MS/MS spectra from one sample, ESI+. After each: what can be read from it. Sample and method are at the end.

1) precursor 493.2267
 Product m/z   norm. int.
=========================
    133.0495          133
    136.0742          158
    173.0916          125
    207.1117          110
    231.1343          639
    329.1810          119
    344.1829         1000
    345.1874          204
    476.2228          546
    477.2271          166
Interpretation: By mass alone: 173.0916 C7H13N2O3+, 133.0495 C5H9O4+. Formula: undetermined. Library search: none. Observed at 0.5 min.

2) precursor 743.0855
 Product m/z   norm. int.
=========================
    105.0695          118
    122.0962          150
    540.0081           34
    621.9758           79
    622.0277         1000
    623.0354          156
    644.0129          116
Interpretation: By mass alone: 122.0962 C8H12N+, 105.0695 C8H9+. Formula: undetermined. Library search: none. Observed at 0.8 min.

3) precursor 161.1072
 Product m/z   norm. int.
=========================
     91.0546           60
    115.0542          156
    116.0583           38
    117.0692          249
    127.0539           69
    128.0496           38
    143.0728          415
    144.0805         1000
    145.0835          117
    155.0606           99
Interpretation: Likely Tryptamine, NCCc1c[nH]c2ccccc12 (C10H12N2, [M+H]+). Class: Indoles and derivatives. Observed at 1.7 min.
Peaks:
  144.0805 = C10H10N+
  143.0728 = C10H9N+•
  117.0692 = C9H9+
  115.0542 = C9H7+
  91.0546 = C7H7+
Chance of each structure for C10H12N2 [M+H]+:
  Tryptamine, NCCc1c[nH]c2ccccc12, p=0.83
  other, p=0.17

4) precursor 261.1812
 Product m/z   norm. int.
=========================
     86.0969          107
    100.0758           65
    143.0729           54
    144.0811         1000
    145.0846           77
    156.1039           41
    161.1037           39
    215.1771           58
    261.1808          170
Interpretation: Formula candidates: C12H25N2O4+ 0.80. If right, neutral C12H24N2O4, [M+H]+. Assuming C12H25N2O4+: assigned ions: 144.0811 C10H10N+, 100.0758 C5H10NO+, 86.0969 C5H12N+. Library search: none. Observed at 1.7 min.

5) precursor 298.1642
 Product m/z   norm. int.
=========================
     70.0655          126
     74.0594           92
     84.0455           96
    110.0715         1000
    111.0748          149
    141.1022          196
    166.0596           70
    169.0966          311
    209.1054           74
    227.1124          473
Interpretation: By mass alone: 141.1022 C7H13N2O+, 110.0715 C5H8N3+, 70.0655 C4H8N+. Possible markers: 110.0715 (histidine immonium). Formula: undetermined. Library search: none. Observed at 2.2 min.

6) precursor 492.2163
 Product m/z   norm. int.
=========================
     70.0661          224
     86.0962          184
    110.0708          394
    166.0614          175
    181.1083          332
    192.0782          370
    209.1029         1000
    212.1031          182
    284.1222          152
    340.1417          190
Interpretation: By mass alone: 110.0708 C5H8N3+, 86.0962 C5H12N+. Possible markers: 110.0708 (histidine immonium), 86.0962 (leucine or isoleucine immonium). Formula: undetermined. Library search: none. Observed at 3.0 min.

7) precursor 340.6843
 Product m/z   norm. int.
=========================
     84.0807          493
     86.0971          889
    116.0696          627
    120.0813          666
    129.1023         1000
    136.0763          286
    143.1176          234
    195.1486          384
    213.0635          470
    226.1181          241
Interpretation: By mass alone: 129.1023 C6H13N2O+, 120.0813 C8H10N+, 84.0807 C5H10N+. Possible markers: 120.0813 (phenylalanine immonium), 84.0807 (lysine or pipecolate immonium). Formula: undetermined. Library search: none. Observed at 3.1 min.

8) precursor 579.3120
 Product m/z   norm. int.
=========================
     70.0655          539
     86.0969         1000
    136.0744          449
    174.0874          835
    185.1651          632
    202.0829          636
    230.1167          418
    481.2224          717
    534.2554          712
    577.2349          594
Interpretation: Losses from the precursor: C2H7N to 534.2554. By mass alone: 174.0874 C6H12N3O3+, 86.0969 C5H12N+, 70.0655 C4H8N+. Possible markers: 86.0969 (leucine or isoleucine immonium), 70.0655 (proline immonium). Formula: undetermined. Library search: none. Observed at 3.3 min.

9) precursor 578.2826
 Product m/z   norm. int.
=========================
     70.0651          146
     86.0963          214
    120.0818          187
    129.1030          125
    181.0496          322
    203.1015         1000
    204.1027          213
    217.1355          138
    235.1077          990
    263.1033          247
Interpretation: Ion C27H40N5O9+, likely [M+H]+ of C27H39N5O9; structure open. Class: Polypeptides. Observed at 3.4 min.
Peaks:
  263.1033 = C13H15N2O4+
  235.1077 = C12H15N2O3+
  181.0496 = C9H9O4+
  129.1030 = C6H13N2O+
  86.0963 = C5H12N+
  70.0651 = C4H8N+

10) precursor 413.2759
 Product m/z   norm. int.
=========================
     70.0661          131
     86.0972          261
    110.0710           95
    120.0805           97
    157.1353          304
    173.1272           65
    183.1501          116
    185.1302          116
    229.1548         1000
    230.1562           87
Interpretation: Ion C20H37N4O5+, likely [M+H]+ of C20H36N4O5; structure open. Class: Polypeptides. This scan alone may not settle the call. Observed at 3.5 min.
Peaks:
  229.1548 = C11H21N2O3+
  183.1501 = C10H19N2O+
  120.0805 = C8H10N+
  110.0710 = C5H8N3+
  86.0972 = C5H12N+
  70.0661 = C4H8N+

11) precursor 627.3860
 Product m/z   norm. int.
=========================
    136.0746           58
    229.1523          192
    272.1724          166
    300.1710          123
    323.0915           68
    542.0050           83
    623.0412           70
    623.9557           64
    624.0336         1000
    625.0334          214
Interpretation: Ion C33H51N6O6+, likely [M+H]+ of C33H50N6O6; structure open. Much of the strong signal is not assigned to this ion. Observed at 4.4 min.

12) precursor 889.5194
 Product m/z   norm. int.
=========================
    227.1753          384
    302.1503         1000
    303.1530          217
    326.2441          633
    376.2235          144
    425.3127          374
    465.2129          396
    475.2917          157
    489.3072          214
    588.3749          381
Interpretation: [M+H]+ of C47H68N8O9; a weak lead is CC(C)CC(N)C(=O)NC(CC(C)C)C(=O)NC(C(=O)NC(C(=O)NC(Cc1ccc(O)cc1)C(=O)N1CCCC1C(=O)NC(Cc1c[nH]c2ccccc12)C(=O)O)C(C)C)C(C)C or something close to it. Class: Polypeptides. Observed at 4.5 min.
Peaks:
  588.3749 = C31H50N5O6+
  326.2441 = C17H32N3O3+
  302.1503 = C16H20N3O3+
  227.1753 = C12H23N2O2+
Chance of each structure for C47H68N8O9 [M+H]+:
  CC(C)CC(N)C(=O)NC(CC(C)C)C(=O)NC(C(=O)NC(C(=O)NC(Cc1ccc(O)cc1)C(=O)N1CCCC1C(=O)NC(Cc1c[nH]c2ccccc12)C(=O)O)C(C)C)C(C)C, p=0.67
  other, p=0.33

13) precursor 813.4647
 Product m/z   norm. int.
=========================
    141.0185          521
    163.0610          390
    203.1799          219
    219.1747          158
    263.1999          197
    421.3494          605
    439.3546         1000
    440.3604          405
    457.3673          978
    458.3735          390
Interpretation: By mass alone: 163.0610 C7H7N4O+, 141.0185 C6H5O4+. Formula: undetermined. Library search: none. Observed at 5.2 min.

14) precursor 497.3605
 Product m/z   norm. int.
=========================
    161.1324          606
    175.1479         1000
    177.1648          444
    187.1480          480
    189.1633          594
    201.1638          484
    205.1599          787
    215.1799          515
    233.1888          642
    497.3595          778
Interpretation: By mass alone: 161.1324 C12H17+. Formula: undetermined. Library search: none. Observed at 6.0 min.

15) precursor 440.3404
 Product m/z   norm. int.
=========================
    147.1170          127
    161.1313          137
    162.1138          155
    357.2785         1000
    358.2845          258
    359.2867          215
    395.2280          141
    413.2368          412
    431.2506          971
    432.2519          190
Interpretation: By mass alone: 147.1170 C11H15+. Formula: undetermined. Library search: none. Observed at 6.1 min.

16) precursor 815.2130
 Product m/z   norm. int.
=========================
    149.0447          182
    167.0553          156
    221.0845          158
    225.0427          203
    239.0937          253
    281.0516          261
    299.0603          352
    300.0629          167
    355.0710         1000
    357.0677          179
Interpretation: By mass alone: 149.0447 C5H9O5+. Formula: undetermined. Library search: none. Observed at 10.5 min.

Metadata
Species: Acinonyx jubatus
Mass spectrometer: maXis
Material: feces
Method: C18 UHPLC, maXis Q-TOF, positive mode
Treatment: beef-only diet
Extract: 50% methanol
Title: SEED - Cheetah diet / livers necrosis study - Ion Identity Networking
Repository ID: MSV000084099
